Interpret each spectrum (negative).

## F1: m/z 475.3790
71.0135 19 C3H3O2-
78.9588 100
97.0654 14 C6H9O-
152.9955 64
171.0057 13
223.1338 53 C13H19O3-
279.2324 22 C18H31O2-
305.2483 24 C20H33O2-
335.2582 17 C21H35O3-
403.3573 19 C27H47O2-
413.3777 33 C29H49O-
431.3888 38 C29H51O2-
439.3575 15 C30H47O2-
457.3674 38 C30H49O3-
What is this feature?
C30H51O4-; most likely C30H52O4 as [M-H]-. No structure assigned. Confidence 1.00. CE 50.
Chance of each structure for C30H52O4 [M-H]-: Protopanaxatriol, CC(C)=CCCC(C)(O)C1CCC2(C)C1C(O)CC1C3(C)CCC(O)C(C)(C)C3C(O)CC12C: 0.45; cyclotriacontane-1,7,16,22-tetrone, O=C1CCCCCCCCC(=O)CCCCCC(=O)CCCCCCCCC(=O)CCCCC1: 0.16; CCC=CCC1C(CCCCCCCC(=O)O)C=CC(CCC)C1CCCCCCCC(=O)O: 0.07; 13-[(E)-pent-2-enyl]-12-propyldocosa-9,11-dienedioic acid, CCC=CCC(CCCCCCCCC(=O)O)C(=CC=CCCCCCCCC(=O)O)CCC: 0.07; none of these: 0.25

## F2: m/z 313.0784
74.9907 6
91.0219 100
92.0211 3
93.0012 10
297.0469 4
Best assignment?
Candidate ion formulas, none certain: C11H21O6S2- (score 0.81, explains 91%). The first would be C11H22O6S2 as [M-H]-. If C11H21O6S2-: assigned ions: 93.0012 C2H5O2S-, 91.0219 C3H7OS-, 74.9907 C2H3OS-. CE 25.

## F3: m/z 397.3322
335.3316 41 C23H43O-
336.3351 8
353.3422 2 C23H45O2-
379.3214 31 C24H43O3-
380.3248 7
397.3319 100 C24H45O4- precursor
Which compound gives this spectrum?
C24H45O4-; most likely C24H46O4 as [M-H]-. No structure assigned. Class: Fatty Acyls. Confidence 0.98. CE 30.
Chance of each structure for C24H46O4 [M-H]-: Tetracosanedioic acid, O=C(O)CCCCCCCCCCCCCCCCCCCCCCC(=O)O: 0.30; 10,13-dimethyldocosanedioic acid, CC(CCCCCCCCC(=O)O)CCC(C)CCCCCCCCC(=O)O: 0.09; none of these: 0.61

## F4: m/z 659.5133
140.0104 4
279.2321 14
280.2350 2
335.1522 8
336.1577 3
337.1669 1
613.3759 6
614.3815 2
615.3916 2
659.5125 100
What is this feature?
C36H72N2O6P-; most likely C36H73N2O6P as [M-H]-. No structure assigned. CE 20.

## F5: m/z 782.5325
255.2322 2 C16H31O2-
319.2273 5 C20H31O3-
782.5315 100 C43H77NO9P- precursor
What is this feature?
C43H77NO9P-; most likely C43H78NO9P as [M-H]-. No structure assigned. Class: Glycerophospholipids. A better scan would help confirm this. Confidence 0.80. CE 10.

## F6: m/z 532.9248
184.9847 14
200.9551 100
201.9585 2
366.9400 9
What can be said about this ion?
Likely inorganic or metal-containing ion. Confidence 0.80. CE 30.

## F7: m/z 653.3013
78.9594 100 O3P-
149.0012 4 C4H6O4P-
285.1264 5 C14H22O4P-
355.1681 6 C18H28O5P-
385.1787 3
447.1342 9 C19H29O8P2-
Annotation?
Ion formula probably C33H51O9P2-. Confidence 0.64. CE 50.

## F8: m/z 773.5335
112.9846 4
126.9039 3
172.0872 2
281.2478 10 C18H33O2-
282.2508 1
283.2626 1
293.2112 2 C18H29O3-
773.5310 100 C42H78O10P- precursor
What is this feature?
Ion formula probably C42H78O10P-. CE 10.

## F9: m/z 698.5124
279.2330 9 C18H31O2-
366.9399 1
532.9244 2
698.5118 100 C39H73NO7P- precursor
What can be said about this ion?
Likely the lipid PE O-34:3 (C39H74NO7P, [M-H]-). Confidence 0.72. CE 10.

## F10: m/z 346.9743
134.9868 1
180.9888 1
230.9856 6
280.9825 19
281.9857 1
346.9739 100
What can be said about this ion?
Likely inorganic or metal-containing ion. Confidence 0.80. CE 10.

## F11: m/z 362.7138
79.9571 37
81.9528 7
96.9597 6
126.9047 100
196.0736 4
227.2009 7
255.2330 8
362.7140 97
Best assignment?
Likely inorganic or metal-containing ion. Confidence 0.65. CE 50.

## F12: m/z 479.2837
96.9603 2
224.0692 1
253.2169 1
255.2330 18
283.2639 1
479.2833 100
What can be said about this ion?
Candidate ion formulas, none certain: C27H43O5S- (score 0.85, explains 100%). The first would be C27H44O5S as [M-H]-. If C27H43O5S-: fragment formulas: 255.2330 C16H31O2-, 253.2169 C16H29O2-, 96.9603 HO4S-. CE 20.

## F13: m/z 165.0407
136.9323 2
147.0446 3
149.0093 39 C4H5O6-
165.0408 100 C5H9O6- precursor
Annotation?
Ion formula probably C5H9O6-. This spectrum alone may not be enough to confirm it. Confidence 0.80. CE 10.
Chance of each structure for C5H10O6 [M-H]-: Xylonic acid, O=C(O)C(O)C(O)C(O)CO: 0.49; none of these: 0.51

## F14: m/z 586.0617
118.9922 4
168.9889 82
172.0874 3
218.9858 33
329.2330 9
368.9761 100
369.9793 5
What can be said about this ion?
Likely inorganic or metal-containing ion. Confidence 0.80. CE 25.

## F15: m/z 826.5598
112.9847 20
279.2323 3 C18H31O2-
766.5375 57 C43H77NO8P-
767.5418 13
826.5593 100 C45H81NO10P- precursor
What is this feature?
C45H81NO10P-; most likely C43H78NO8P as [M+CH3COO]-. No structure assigned. Class: Glycerophospholipids. Confidence 0.83. CE 10.

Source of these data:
Species named by the depositors: Homo sapiens
Title: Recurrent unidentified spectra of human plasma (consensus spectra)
